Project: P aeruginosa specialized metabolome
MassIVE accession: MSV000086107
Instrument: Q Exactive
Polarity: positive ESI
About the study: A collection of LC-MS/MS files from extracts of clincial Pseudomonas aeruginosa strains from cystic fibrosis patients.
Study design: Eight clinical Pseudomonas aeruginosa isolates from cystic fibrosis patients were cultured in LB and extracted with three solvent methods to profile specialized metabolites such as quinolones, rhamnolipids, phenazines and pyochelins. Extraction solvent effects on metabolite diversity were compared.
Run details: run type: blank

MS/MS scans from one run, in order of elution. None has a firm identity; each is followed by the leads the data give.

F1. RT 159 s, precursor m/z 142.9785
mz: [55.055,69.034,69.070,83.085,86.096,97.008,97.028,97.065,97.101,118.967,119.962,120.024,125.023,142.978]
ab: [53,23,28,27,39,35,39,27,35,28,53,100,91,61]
Formula: undetermined. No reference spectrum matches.

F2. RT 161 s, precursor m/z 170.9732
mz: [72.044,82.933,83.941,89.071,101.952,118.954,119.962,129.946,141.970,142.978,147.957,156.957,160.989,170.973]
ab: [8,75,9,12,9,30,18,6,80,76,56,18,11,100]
Likely chromium adduct ion: CrC3H4N4Na+. Confidence 0.66.

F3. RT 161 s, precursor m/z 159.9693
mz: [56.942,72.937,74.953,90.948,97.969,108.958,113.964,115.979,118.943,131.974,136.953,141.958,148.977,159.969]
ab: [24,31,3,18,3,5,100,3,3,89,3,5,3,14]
Likely inorganic or metal-containing ion. Confidence 0.80.
